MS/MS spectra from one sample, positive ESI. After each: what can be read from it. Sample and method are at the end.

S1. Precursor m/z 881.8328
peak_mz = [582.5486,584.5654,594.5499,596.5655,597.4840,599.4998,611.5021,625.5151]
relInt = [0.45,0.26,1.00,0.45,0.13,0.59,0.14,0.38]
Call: Tentative composition C55H110NO6+. The selected precursor is its M+1 isotope peak. The spectrum may be mixed. Observed at 741 s. Energy setting: 23.

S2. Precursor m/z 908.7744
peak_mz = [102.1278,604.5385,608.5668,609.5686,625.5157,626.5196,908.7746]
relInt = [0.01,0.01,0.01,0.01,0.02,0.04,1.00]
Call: Ion formula C57H104NaO6+; adduct and structure open. The selected precursor is its M+1 isotope peak. The spectrum may be mixed. Observed at 742 s. Energy setting: 23.

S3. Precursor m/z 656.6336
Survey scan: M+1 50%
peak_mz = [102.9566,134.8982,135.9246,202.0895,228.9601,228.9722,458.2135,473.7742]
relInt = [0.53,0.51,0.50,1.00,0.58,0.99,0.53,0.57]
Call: Reads as inorganic or metal-containing ion. Observed at 749 s. Energy setting: 23.

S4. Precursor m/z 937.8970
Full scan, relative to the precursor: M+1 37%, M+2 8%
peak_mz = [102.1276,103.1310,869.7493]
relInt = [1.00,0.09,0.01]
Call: Ion formula C59H118NO6+; adduct and structure open. The selected precursor is its M+1 isotope peak. Observed at 751 s. Energy setting: 23.

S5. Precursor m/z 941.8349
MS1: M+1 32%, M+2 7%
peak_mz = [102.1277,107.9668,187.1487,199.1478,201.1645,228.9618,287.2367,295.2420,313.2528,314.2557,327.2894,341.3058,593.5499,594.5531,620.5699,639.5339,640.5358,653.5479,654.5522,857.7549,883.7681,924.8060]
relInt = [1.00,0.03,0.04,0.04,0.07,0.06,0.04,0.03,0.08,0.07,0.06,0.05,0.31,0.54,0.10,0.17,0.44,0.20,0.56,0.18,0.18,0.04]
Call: Ion formula C60H110NO6+; adduct and structure open. The selected precursor is its M+1 isotope peak. Observed at 755 s. Energy setting: 23.

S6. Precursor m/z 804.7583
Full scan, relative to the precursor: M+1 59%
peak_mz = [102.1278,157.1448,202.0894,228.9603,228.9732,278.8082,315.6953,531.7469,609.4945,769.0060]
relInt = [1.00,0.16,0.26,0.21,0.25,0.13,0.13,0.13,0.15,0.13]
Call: Unknown. Observed at 756 s. Energy setting: 23.

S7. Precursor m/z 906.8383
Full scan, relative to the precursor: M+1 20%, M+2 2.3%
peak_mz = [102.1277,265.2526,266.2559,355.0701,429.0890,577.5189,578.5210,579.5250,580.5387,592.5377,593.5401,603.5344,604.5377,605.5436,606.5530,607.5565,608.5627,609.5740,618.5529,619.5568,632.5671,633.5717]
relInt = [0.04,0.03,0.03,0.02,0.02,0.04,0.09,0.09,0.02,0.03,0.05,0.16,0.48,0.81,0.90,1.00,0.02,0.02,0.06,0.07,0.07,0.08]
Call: Ion formula C57H110NO6+; adduct and structure open. The selected precursor is its M+2 isotope peak. Observed at 762 s. Energy setting: 23.

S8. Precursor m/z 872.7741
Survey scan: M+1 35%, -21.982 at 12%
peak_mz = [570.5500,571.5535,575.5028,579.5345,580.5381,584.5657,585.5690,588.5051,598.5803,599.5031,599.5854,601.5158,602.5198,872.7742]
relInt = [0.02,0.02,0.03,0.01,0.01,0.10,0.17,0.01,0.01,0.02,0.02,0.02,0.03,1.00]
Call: Ion formula C54H104NaO6+; adduct and structure open. The selected precursor is its M+1 isotope peak. Observed at 764 s. Energy setting: 23.

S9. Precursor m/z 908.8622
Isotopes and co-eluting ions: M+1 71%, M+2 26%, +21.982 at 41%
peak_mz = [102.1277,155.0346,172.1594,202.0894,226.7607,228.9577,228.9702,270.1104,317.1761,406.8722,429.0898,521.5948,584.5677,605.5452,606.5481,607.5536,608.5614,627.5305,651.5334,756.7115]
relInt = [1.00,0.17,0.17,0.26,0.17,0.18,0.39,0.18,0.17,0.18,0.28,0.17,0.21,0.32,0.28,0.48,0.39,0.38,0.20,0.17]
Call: Ion formula C57H114NO6+; adduct and structure open. Observed at 766 s. Energy setting: 23.

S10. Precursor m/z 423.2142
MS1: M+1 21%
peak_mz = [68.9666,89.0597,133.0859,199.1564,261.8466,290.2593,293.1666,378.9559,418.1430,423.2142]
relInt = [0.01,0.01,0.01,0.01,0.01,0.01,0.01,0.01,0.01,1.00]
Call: Tentative composition C24H32NaO5+. Another ion of the same compound would help confirm this. Observed at 772 s. Energy setting: 23.

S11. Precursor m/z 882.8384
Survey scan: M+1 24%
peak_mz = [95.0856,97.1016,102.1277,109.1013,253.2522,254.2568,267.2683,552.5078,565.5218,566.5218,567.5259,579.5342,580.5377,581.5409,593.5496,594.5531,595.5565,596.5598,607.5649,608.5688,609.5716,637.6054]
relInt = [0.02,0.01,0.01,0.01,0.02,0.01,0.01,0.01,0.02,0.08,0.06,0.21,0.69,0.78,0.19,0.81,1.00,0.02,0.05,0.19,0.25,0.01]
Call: Tentative composition C55H110NO6+. The selected precursor is its M+2 isotope peak. Observed at 777 s. Energy setting: 23.

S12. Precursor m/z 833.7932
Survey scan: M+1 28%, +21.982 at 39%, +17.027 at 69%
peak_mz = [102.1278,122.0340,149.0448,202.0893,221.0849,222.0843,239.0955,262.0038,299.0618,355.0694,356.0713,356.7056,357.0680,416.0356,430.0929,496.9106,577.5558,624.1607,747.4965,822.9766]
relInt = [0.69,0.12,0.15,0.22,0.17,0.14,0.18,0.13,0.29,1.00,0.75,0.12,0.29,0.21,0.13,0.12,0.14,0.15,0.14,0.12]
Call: Reads as siloxane background ion. Observed at 783 s. Energy setting: 23.

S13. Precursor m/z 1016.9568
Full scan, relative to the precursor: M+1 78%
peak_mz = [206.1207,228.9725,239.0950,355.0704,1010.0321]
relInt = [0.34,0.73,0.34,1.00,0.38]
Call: Tentative composition C65H126NO6+. Much of the strong signal is not assigned to this ion. Observed at 785 s. Energy setting: 23.

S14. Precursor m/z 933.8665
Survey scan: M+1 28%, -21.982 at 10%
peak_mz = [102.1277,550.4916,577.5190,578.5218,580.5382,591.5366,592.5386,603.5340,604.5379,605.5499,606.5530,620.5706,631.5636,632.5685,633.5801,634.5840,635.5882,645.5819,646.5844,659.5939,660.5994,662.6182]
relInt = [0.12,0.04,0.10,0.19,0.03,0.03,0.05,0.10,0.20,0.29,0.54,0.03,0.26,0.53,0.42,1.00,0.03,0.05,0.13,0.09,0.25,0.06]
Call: Ion formula C59H114NO6+; adduct and structure open. The selected precursor is its M+1 isotope peak. Observed at 786 s. Energy setting: 23.

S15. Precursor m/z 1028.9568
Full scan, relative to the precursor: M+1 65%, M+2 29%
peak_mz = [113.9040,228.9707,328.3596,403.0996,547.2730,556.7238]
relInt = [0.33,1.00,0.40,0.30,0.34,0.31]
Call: Tentative composition C66H126NO6+. Much of the strong signal is not assigned to this ion. Observed at 787 s. Energy setting: 23.

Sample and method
Organism or sample type: Homo sapiens
MS platform: Thermo Orbitrap Exploris 240
Run details: treatment: HCMV infection (TB40/E-GFP); material: cultured fibroblast cells; time: 24 hours post infection; strain: HFF-hTERT fibroblasts; chromatography: Reversed phase; Phenomenex Kinetex C18 (100 x 2.1mm,2.6um)
Dataset: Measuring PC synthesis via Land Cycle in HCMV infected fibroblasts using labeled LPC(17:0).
